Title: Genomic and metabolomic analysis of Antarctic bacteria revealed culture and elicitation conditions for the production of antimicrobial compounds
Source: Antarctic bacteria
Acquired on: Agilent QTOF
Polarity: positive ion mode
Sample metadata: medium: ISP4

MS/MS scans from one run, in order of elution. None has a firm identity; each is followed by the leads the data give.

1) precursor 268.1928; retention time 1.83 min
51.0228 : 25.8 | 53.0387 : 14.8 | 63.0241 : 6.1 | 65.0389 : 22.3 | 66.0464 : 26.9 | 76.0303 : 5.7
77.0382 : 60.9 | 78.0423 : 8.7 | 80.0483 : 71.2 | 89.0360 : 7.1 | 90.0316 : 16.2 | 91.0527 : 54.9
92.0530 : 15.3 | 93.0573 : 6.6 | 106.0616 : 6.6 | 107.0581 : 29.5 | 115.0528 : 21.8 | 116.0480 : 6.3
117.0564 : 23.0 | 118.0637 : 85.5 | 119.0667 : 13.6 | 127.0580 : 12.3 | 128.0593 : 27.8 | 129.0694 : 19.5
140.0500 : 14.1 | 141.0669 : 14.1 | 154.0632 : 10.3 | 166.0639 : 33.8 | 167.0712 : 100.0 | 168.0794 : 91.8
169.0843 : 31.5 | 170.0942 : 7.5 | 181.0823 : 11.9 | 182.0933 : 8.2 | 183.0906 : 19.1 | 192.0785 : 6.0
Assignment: Small ions: 65.0389 C5H5+, 53.0387 C4H5+.

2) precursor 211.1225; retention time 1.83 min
51.0229 : 61.3 (C4H3+) | 55.0530 : 7.3 (C4H7+) | 63.0200 : 13.0 | 65.0379 : 100.0 (C5H5+) | 66.0462 : 8.5 | 67.0475 : 10.8
76.0290 : 20.7 | 77.0376 : 97.8 (C6H5+) | 78.0398 : 32.4 | 80.0474 : 9.0 | 89.0392 : 21.0 (C7H5+) | 90.0444 : 9.0
91.0396 : 10.6 | 91.0534 : 73.7 (C7H7+) | 92.0483 : 17.4 (C6H6N+) | 93.0470 : 7.4 | 101.0358 : 23.2 | 103.0533 : 12.4 (C8H7+)
113.0328 : 9.2 | 114.0427 : 11.5 | 115.0491 : 21.7 | 116.0606 : 11.7 | 117.0518 : 36.6 | 119.0665 : 5.2
126.0390 : 4.3 | 127.0512 : 16.8 | 128.0595 : 27.9 | 130.0599 : 7.2 | 139.0527 : 76.1 (C11H7+ (loss of C3H8N2)) | 140.0500 : 50.2 (C10H6N+ (loss of C4H9N))
141.0659 : 8.8 | 164.0445 : 11.0 | 165.0498 : 7.3 | 166.0639 : 39.6 (C12H8N+ (loss of C2H7N)) | 167.0706 : 70.6 | 168.0739 : 15.0
Assignment: Likely formula C14H14N2 ([M+H]+, ion C14H15N2+).
Structure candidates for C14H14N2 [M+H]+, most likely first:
- N,N-diphenylaziridin-1-amine, c1ccc(N(c2ccccc2)N2CC2)cc1, p=0.07
- 2-ethenyl-1,1-diphenylhydrazine, C=CNN(c1ccccc1)c1ccccc1, p=0.05
- something else, p=0.88

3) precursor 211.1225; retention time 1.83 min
50.0142 : 19.8 | 51.0230 : 100.0 (C4H3+) | 52.0254 : 11.7 | 53.0253 : 8.0 | 63.0226 : 20.5 (C5H3+) | 64.0304 : 23.8
65.0388 : 28.3 (C5H5+) | 66.0454 : 17.6 | 75.0201 : 14.6 | 76.0277 : 9.9 | 77.0382 : 82.8 (C6H5+) | 78.0406 : 14.2
79.0336 : 8.0 | 89.0404 : 16.7 | 90.0442 : 9.4 | 91.0535 : 58.3 (C7H7+) | 92.0477 : 6.3 (C6H6N+) | 93.0556 : 9.8
94.0597 : 9.0 | 105.0402 : 8.1 | 115.0541 : 27.4 (C9H7+ (loss of C5H8N2)) | 116.0481 : 6.9 (C8H6N+ (loss of C6H9N)) | 117.0545 : 8.2 | 118.0640 : 15.4 (C8H8N+ (loss of C6H7N))
127.0522 : 15.2 (C10H7+ (loss of C4H8N2)) | 128.0622 : 11.5 | 129.0543 : 12.6 | 139.0517 : 42.8 | 140.0478 : 17.8 (C10H6N+ (loss of C4H9N)) | 154.0602 : 8.2
164.0455 : 8.8 | 165.0587 : 7.4 | 166.0623 : 48.0 | 167.0716 : 75.0 | 168.0762 : 10.2 | 190.0575 : 10.8
Assignment: Likely formula C14H14N2 ([M+H]+, ion C14H15N2+).
Structure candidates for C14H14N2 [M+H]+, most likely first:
- N,N-diphenylaziridin-1-amine, c1ccc(N(c2ccccc2)N2CC2)cc1, p=0.07
- 2-ethenyl-1,1-diphenylhydrazine, C=CNN(c1ccccc1)c1ccccc1, p=0.05
- something else, p=0.88

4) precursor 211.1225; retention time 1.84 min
50.0146 : 10.0 | 51.0227 : 82.5 (C4H3+) | 53.0376 : 9.0 (C4H5+) | 63.0206 : 10.7 | 65.0249 : 9.2 | 65.0382 : 35.2 (C5H5+)
66.0455 : 17.1 | 67.0413 : 10.8 | 77.0383 : 100.0 (C6H5+) | 88.0291 : 10.1 | 89.0389 : 29.6 (C7H5+) | 91.0552 : 63.7 (C7H7+)
93.0559 : 10.6 | 101.0352 : 6.8 | 103.0582 : 19.5 | 113.0373 : 15.1 (C9H5+ (loss of C5H10N2)) | 114.0456 : 9.5 | 115.0515 : 52.1
116.0443 : 24.1 | 118.0606 : 28.3 | 126.0471 : 26.5 | 127.0536 : 22.2 (C10H7+ (loss of C4H8N2)) | 128.0464 : 19.5 | 128.0643 : 17.1
139.0539 : 60.6 (C11H7+ (loss of C3H8N2)) | 140.0512 : 25.8 | 141.0547 : 9.4 | 142.0869 : 9.9 | 153.0535 : 10.3 | 154.0672 : 11.9
166.0647 : 54.6 (C12H8N+ (loss of C2H7N)) | 167.0719 : 36.0 | 168.0737 : 15.3 | 171.0333 : 9.0 | 181.0660 : 8.6 | 182.0725 : 8.7
Assignment: Likely formula C14H14N2 ([M+H]+, ion C14H15N2+).
Structure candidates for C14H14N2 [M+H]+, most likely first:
- N,N-diphenylaziridin-1-amine, c1ccc(N(c2ccccc2)N2CC2)cc1, p=0.07
- 2-ethenyl-1,1-diphenylhydrazine, C=CNN(c1ccccc1)c1ccccc1, p=0.05
- something else, p=0.88

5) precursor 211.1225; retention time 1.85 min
50.0131 : 11.6 | 51.0222 : 83.0 (C4H3+) | 52.0252 : 11.3 | 53.0360 : 5.6 | 62.0153 : 9.2 | 63.0223 : 19.8 (C5H3+)
65.0386 : 44.3 (C5H5+) | 66.0467 : 4.7 | 68.0477 : 4.0 (C4H6N+) | 75.0205 : 4.2 | 77.0384 : 99.0 (C6H5+) | 78.0421 : 16.2
79.0411 : 5.2 | 89.0385 : 18.4 (C7H5+) | 90.0447 : 23.2 | 91.0536 : 61.2 (C7H7+) | 92.0514 : 12.1 | 93.0498 : 6.7
101.0385 : 6.8 (C8H5+) | 102.0446 : 10.7 | 114.0420 : 13.7 | 115.0544 : 17.2 (C9H7+ (loss of C5H8N2)) | 116.0568 : 9.3 | 117.0537 : 4.7
118.0688 : 10.3 | 127.0425 : 6.8 | 128.0626 : 10.5 | 129.0639 : 5.6 | 139.0554 : 25.8 (C11H7+ (loss of C3H8N2)) | 140.0556 : 42.5
152.0605 : 4.6 | 154.0667 : 13.8 | 166.0620 : 36.2 | 167.0701 : 100.0 | 168.0752 : 8.8 | 176.0489 : 5.4
Assignment: Likely formula C14H14N2 ([M+H]+, ion C14H15N2+).
Structure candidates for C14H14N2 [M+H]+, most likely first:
- N,N-diphenylaziridin-1-amine, c1ccc(N(c2ccccc2)N2CC2)cc1, p=0.07
- 2-ethenyl-1,1-diphenylhydrazine, C=CNN(c1ccccc1)c1ccccc1, p=0.05
- something else, p=0.88

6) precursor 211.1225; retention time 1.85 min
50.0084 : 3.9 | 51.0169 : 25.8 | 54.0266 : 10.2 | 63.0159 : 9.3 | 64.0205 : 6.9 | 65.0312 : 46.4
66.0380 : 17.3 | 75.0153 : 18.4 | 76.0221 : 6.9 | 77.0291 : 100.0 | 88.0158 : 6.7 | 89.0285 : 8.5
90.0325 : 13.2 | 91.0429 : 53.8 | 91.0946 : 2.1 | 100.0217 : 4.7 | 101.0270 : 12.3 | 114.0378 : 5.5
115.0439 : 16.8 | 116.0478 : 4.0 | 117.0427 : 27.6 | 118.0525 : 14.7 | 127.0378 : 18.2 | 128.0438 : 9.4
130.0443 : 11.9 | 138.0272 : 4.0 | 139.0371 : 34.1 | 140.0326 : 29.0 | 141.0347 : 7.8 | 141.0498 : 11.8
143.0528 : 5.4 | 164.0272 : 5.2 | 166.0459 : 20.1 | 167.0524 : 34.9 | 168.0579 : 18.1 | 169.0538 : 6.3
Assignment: Best ion formula, uncertain: C14H15N2+. A better scan would help confirm this. Much of the strong signal is not assigned to this ion.

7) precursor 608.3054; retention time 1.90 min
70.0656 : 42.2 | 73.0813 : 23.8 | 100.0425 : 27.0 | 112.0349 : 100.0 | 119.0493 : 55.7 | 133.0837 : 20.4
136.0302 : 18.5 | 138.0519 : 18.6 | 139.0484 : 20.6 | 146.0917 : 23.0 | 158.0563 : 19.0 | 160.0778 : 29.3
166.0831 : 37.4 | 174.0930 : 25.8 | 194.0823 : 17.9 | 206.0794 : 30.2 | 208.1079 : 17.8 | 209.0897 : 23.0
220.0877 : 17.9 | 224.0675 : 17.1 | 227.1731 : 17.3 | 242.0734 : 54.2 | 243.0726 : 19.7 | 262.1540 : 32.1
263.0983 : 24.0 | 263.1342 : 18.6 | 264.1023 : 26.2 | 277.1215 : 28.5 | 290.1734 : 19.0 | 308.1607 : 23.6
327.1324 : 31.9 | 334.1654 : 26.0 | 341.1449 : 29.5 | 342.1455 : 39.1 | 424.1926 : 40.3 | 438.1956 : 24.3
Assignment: Small ions: 70.0656 C4H8N+.

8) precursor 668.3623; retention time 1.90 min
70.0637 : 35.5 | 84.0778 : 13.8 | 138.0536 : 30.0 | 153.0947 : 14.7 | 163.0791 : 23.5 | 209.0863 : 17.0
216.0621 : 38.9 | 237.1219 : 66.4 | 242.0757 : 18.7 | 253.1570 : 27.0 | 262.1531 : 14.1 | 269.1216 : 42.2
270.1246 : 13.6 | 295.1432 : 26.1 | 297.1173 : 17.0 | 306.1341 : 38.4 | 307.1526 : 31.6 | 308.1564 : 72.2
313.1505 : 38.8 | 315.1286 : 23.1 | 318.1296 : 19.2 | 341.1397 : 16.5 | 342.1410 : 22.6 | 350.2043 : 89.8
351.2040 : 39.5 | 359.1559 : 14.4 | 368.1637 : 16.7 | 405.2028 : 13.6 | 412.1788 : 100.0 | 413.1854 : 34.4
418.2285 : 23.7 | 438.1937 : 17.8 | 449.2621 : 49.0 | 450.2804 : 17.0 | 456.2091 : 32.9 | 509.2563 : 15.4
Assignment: Formula candidates: C34H54NO12+ 0.16. Small ions: 70.0637 C4H8N+.

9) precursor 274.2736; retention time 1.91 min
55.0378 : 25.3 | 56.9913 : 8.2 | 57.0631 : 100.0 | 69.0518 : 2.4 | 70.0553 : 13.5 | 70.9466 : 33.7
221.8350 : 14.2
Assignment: Composition C16H36NO2+; not identified further. A better scan would help confirm this. Much of the strong signal is not assigned to this ion.

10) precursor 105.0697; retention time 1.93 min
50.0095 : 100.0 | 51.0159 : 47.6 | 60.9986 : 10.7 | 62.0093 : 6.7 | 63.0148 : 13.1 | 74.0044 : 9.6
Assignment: Composition C8H9+; not identified further. Much of the strong signal is not assigned to this ion.

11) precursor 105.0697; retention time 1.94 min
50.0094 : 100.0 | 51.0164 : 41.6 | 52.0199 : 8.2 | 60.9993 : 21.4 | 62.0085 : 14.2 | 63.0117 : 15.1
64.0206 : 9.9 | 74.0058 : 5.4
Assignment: Composition C8H9+; not identified further. Much of the strong signal is not assigned to this ion.

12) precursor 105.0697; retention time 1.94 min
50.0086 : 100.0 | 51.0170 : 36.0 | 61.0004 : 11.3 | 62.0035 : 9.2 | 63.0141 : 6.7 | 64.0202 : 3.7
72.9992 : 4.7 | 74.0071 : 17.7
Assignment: Composition C8H9+; not identified further. Much of the strong signal is not assigned to this ion.

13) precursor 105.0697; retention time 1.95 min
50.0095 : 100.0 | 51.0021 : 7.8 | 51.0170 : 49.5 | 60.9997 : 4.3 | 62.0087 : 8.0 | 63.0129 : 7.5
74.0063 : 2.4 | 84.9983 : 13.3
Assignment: Composition C8H9+; not identified further. Much of the strong signal is not assigned to this ion.

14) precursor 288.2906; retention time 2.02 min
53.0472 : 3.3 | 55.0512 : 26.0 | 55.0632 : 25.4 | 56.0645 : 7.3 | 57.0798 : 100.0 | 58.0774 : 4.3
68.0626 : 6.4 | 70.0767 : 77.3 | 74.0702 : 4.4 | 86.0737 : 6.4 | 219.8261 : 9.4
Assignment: Best ion formula, uncertain: C17H38NO2+. A better scan would help confirm this. Much of the strong signal is not assigned to this ion.

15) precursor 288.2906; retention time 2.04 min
53.0393 : 10.8 (C4H5+) | 54.0367 : 3.3 | 55.0402 : 8.7 | 55.0533 : 30.9 (C4H7+) | 56.0485 : 21.6 | 57.0440 : 10.1
57.0702 : 97.7 (C4H9+) | 58.0640 : 13.0 | 58.0720 : 13.9 | 68.0488 : 17.4 | 70.0648 : 100.0 | 71.0697 : 3.6
81.0738 : 6.0 | 82.0627 : 4.3 | 102.0928 : 6.1
Assignment: Best ion formula, uncertain: C17H38NO2+.

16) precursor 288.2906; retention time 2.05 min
53.0378 : 7.7 (C4H5+) | 55.0411 : 9.1 | 55.0518 : 26.6 | 56.0530 : 4.1 | 57.0688 : 65.6 (C4H9+) | 58.0720 : 8.3
60.0449 : 2.4 | 69.0698 : 4.8 (C5H9+) | 70.0646 : 100.0 (C4H8N+) | 71.0668 : 8.8 | 88.0743 : 3.0 | 221.2690 : 8.0
Assignment: Best ion formula, uncertain: C17H38NO2+.
Structure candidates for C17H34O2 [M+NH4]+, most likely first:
- Isopropyl myristate, CCCCCCCCCCCCCC(=O)OC(C)C, p=0.14
- Ethyl pentadecanoate, CCCCCCCCCCCCCCC(=O)OCC, p=0.05
- Nonyl octanoate, CCCCCCCCCOC(=O)CCCCCCC, p=0.04
- something else, p=0.77
